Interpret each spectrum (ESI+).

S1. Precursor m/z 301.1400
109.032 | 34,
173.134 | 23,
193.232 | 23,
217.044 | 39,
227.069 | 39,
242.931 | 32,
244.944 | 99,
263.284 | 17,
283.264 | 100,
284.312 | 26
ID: Composition C16H22NaO4+; not identified further. This ion alone may not settle the call. Retention time: 1304 s.

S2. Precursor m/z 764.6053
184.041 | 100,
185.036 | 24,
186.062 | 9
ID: Best ion formula, uncertain: C42H85NO8P+. The selected precursor is its M+2 isotope peak. Retention time: 1312 s.

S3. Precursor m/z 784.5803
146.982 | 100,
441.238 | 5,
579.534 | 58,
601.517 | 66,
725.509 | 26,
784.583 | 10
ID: Best ion formula, uncertain: C42H84NNaO8P+. Class: Glycerophospholipids. Retention time: 1313 s.
Annotated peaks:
- 146.982: C2H5NaO4P+
- 441.238: C21H39NaO6P+
- 579.534: C37H71O4+
- 725.509: C39H75NaO8P+ (loss of C3H9N)
- 784.583: C42H84NNaO8P+ precursor

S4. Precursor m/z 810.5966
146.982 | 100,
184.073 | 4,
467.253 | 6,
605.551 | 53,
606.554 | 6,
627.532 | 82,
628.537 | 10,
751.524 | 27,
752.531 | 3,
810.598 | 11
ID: Composition C44H86NNaO8P+; not identified further. A better scan would help confirm this. Retention time: 1315 s.
Annotated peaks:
- 146.982: C2H5NaO4P+
- 467.253: C23H41NaO6P+
- 605.551: C39H73O4+
- 627.532: C39H72NaO4+ (loss of C5H14NO4P)
- 751.524: C41H77NaO8P+ (loss of C3H9N)
- 810.598: C44H86NNaO8P+ precursor

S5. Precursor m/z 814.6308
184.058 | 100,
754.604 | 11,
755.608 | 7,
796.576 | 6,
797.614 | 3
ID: Best ion formula, uncertain: C46H89NO8P+. A better scan would help confirm this. Retention time: 1320 s.

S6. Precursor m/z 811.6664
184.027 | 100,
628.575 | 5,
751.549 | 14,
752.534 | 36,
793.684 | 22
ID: Best ion formula, uncertain: C47H92N2O6P+. A better scan would help confirm this. Retention time: 1326 s.

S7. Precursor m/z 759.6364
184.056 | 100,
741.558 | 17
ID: Best ion formula, uncertain: C43H88N2O6P+. A better scan would help confirm this. Some main peaks are unassigned, so the spectrum may be mixed. Retention time: 1326 s.

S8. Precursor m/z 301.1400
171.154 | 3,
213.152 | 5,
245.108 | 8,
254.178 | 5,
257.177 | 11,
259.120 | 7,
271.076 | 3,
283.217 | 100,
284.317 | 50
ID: Composition C16H22NaO4+; not identified further. This ion alone may not settle the call. Retention time: 1331 s.

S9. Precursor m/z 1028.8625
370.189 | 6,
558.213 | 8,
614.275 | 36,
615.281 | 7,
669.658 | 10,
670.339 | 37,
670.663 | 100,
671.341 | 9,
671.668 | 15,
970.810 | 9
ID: Best ion formula, uncertain: C67H114NO6+. Retention time: 1336 s.
Annotated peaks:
- 670.663: C46H86O2+•

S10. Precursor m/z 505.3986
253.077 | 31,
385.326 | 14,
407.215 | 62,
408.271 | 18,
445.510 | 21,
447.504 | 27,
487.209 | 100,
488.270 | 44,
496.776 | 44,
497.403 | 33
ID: Best ion formula, uncertain: C30H53N2O4+. A better scan would help confirm this. Some main peaks are unassigned, so the spectrum may be mixed. Retention time: 1343 s.

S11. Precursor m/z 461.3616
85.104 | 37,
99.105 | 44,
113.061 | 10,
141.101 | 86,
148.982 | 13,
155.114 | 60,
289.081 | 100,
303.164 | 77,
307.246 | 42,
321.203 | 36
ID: Composition C29H49O4+; not identified further. A better scan would help confirm this. Some main peaks are unassigned, so the spectrum may be mixed. Retention time: 1349 s.

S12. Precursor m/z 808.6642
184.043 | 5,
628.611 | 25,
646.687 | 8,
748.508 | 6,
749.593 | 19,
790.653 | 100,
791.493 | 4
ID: Probably HexCer 42:3;O2, C48H89NO8, as [M+H]+. Retention time: 1352 s.
Annotated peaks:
- 646.687: C44H88NO+ (loss of C4H2O7)
- 749.593: C45H81O8+ (loss of C3H9N)
- 790.653: C48H88NO7+ (loss of H2O)

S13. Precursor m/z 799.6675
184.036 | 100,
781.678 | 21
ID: Ion C46H92N2O6P+, likely [M+H]+ of C46H91N2O6P; structure open. A better scan would help confirm this. Retention time: 1353 s.
Annotated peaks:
- 184.036: C4H11NO5P+

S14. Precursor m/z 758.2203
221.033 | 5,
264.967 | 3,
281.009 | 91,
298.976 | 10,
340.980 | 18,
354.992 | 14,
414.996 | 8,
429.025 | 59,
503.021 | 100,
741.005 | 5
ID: Reads as siloxane background ion. A better scan would help confirm this. Retention time: 1364 s.

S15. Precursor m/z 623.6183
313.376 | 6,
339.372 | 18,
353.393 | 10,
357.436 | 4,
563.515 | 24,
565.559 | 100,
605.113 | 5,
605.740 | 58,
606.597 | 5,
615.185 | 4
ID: Reads as inorganic or metal-containing ion. A better scan would help confirm this. Retention time: 1367 s.

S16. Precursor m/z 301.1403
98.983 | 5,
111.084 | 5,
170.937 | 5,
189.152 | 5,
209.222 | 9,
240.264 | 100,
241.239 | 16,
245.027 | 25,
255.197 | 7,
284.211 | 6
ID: Composition C16H22NaO4+; not identified further. This ion alone may not settle the call. Retention time: 1373 s.

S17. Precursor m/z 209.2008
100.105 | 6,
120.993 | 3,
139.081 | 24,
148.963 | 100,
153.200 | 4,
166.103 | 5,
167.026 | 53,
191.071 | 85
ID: Composition C13H25N2+; not identified further. A better scan would help confirm this. Some main peaks are unassigned, so the spectrum may be mixed. Retention time: 1374 s.

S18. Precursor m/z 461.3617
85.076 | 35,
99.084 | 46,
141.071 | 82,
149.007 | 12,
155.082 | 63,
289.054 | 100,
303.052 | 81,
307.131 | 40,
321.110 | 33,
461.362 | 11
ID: Composition C29H49O4+; not identified further. A better scan would help confirm this. Some main peaks are unassigned, so the spectrum may be mixed. Retention time: 1376 s.

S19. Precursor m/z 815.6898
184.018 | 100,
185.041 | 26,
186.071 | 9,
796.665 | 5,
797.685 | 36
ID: Best ion formula, uncertain: C47H94N2O6P+. The selected precursor is its M+2 isotope peak. Retention time: 1386 s.

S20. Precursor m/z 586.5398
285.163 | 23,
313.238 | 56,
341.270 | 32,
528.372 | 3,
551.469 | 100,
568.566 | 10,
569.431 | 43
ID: Composition C35H72NO5+; not identified further. A better scan would help confirm this. Some main peaks are unassigned, so the spectrum may be mixed. Retention time: 1390 s.

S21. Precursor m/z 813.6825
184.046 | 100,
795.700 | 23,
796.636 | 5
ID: Best ion formula, uncertain: C47H94N2O6P+. Some main peaks are unassigned, so the spectrum may be mixed. Retention time: 1393 s.

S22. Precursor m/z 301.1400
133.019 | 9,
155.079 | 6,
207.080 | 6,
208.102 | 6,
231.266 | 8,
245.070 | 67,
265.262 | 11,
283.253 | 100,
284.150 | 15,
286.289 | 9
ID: Composition C16H22NaO4+; not identified further. This ion alone may not settle the call. Retention time: 1394 s.

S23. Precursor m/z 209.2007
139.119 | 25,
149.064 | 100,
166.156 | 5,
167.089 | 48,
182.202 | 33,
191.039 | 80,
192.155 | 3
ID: Composition C13H25N2+; not identified further. A better scan would help confirm this. Some main peaks are unassigned, so the spectrum may be mixed. Retention time: 1398 s.

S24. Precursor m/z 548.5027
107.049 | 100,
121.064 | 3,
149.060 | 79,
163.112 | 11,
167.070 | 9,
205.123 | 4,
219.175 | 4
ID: Likely Irganox 1076, CCCCCCCCCCCCCCCCCCOC(=O)CCc1cc(C(C)(C)C)c(O)c(C(C)(C)C)c1 or a close isomer (C35H62O3, [M+NH4]+). Class: Fatty Acyls. Retention time: 1398 s.
Annotated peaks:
- 107.049: C7H7O+
- 149.060: C9H9O2+
- 163.112: C11H15O+
- 167.070: C9H11O3+
- 219.175: C15H23O+
Ranked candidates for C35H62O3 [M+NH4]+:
- Irganox 1076, CCCCCCCCCCCCCCCCCCOC(=O)CCc1cc(C(C)(C)C)c(O)c(C(C)(C)C)c1 (82%)
- other (18%)

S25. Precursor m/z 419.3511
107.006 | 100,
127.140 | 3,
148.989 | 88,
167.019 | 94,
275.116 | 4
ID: Best ion formula, uncertain: C27H47O3+. A better scan would help confirm this. Some main peaks are unassigned, so the spectrum may be mixed. Retention time: 1400 s.

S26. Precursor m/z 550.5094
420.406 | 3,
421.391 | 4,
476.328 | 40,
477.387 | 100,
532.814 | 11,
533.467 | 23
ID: Best ion formula, uncertain: C35H66NO3+. The selected precursor is its M+2 isotope peak. Retention time: 1402 s.

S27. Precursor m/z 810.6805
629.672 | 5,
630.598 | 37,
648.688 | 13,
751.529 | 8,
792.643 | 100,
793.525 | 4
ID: Best ion formula, uncertain: C48H92NO8+. A better scan would help confirm this. Retention time: 1403 s.

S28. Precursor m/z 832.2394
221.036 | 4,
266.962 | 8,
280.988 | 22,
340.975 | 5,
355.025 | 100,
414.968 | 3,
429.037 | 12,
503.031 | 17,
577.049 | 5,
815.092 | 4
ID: Reads as siloxane background ion. A better scan would help confirm this. Retention time: 1410 s.

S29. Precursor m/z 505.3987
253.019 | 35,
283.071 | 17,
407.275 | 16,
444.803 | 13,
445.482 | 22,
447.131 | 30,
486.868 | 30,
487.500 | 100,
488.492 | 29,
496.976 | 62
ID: Best ion formula, uncertain: C30H53N2O4+. A better scan would help confirm this. Some main peaks are unassigned, so the spectrum may be mixed. Retention time: 1411 s.

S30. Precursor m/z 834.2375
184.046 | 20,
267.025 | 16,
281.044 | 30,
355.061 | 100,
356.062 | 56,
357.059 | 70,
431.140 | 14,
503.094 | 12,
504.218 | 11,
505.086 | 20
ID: Reads as siloxane background ion. A better scan would help confirm this. Retention time: 1413 s.

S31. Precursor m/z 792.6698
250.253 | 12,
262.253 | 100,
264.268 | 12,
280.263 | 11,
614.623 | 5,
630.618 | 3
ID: Tentatively the lipid HexCer 42:2;O2 (C48H91NO8, [M+H-H2O]+). Retention time: 1416 s.
Annotated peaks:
- 250.253: C17H32N+
- 262.253: C18H32N+
- 264.268: C18H34N+
- 280.263: C18H34NO+
- 614.623: C42H80NO+ (loss of C6H10O6)

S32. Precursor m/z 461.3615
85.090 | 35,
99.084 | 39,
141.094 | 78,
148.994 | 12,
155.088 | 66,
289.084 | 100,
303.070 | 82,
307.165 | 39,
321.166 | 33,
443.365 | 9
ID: Composition C29H49O4+; not identified further. A better scan would help confirm this. Some main peaks are unassigned, so the spectrum may be mixed. Retention time: 1425 s.

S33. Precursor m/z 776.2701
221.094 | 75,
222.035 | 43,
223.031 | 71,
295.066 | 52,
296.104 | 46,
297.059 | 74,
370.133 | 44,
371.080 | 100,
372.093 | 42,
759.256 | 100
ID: Reads as siloxane background ion. A better scan would help confirm this. Retention time: 1431 s.

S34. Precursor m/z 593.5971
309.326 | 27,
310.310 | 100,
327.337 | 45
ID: Likely CCCCCCCCCCCCCCCCCC(=O)NCCNC(=O)CCCCCCCCCCCCCCCCC or a close isomer (C38H76N2O2, [M+H]+). Class: Fatty Acyls. Retention time: 1433 s.
Annotated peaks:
- 309.326: C20H41N2+
- 310.310: C20H40NO+
- 327.337: C20H43N2O+
Ranked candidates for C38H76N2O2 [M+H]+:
- CCCCCCCCCCCCCCCCCC(=O)NCCNC(=O)CCCCCCCCCCCCCCCCC (75%)
- other (25%)

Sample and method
Sample origin: Homo sapiens
Mass spectrometer: LTQ Velos ETD
Material: cerebrospinal fluid
Clinical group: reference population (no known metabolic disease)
Method: lipidomics LC-MS/MS positive mode
Data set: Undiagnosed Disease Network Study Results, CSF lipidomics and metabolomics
